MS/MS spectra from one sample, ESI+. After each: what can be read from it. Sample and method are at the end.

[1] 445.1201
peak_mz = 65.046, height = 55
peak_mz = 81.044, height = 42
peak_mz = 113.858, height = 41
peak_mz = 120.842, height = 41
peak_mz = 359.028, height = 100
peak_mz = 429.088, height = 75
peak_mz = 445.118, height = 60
Likely siloxane background ion. This scan alone may not settle the call. It comes off at 29.0 min. Collision energy 21.

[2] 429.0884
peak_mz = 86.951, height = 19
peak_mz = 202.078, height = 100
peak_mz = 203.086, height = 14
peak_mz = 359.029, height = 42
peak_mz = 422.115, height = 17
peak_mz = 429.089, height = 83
Likely siloxane background ion. This scan alone may not settle the call. The spectrum may be mixed. It comes off at 29.0 min. Collision energy 21.

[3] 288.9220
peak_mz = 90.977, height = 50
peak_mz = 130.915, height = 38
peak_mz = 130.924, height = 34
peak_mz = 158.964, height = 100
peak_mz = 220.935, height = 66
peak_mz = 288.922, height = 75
Likely inorganic or metal-containing ion. It comes off at 29.0 min. Collision energy 21.

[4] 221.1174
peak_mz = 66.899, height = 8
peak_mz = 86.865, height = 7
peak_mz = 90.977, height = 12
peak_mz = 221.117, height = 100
Best ion formula, uncertain: C13H17O3+. May be an in-source fragment. It comes off at 29.0 min. Collision energy 21.

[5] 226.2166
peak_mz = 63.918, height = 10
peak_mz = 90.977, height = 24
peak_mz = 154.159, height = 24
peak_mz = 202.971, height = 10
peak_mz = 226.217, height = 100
Best ion formula, uncertain: C14H28NO+. This scan alone may not settle the call. The spectrum may be mixed. It comes off at 29.0 min. Collision energy 21.

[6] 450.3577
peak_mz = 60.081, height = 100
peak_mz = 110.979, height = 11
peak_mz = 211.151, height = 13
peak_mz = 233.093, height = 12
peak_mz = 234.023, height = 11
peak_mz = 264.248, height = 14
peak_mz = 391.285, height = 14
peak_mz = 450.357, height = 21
Best ion formula, uncertain: C27H48NO4+. It comes off at 29.0 min. Collision energy 21.
Peaks: 60.081: C3H10N+ | 391.285: C24H39O4+ (loss of C3H9N) | 450.357: C27H48NO4+ (precursor)

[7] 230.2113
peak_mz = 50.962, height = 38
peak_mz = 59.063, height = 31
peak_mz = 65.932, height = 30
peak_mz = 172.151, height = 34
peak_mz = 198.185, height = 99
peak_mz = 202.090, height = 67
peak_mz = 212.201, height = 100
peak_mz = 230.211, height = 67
Composition C13H28NO2+; not identified further. This scan alone may not settle the call. It comes off at 29.0 min. Collision energy 21.

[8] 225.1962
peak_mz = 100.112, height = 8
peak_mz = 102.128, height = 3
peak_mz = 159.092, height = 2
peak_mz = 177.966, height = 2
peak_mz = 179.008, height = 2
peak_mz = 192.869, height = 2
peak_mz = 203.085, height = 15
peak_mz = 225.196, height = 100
Composition C13H25N2O+; not identified further. This scan alone may not settle the call. It comes off at 29.0 min. Collision energy 21.

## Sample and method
Source: Homo sapiens; human cytomegalovirus
Acquired on: Thermo Orbitrap Exploris 240
Preparation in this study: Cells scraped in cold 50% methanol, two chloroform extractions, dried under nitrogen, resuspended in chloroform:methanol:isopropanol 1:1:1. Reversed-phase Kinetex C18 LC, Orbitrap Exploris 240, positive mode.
Time: 72 hours post infection
Treatment: HCMV infection with vehicle (water)
Material: cultured primary fibroblast cells
Method: positive mode, reversed phase C18
Strain: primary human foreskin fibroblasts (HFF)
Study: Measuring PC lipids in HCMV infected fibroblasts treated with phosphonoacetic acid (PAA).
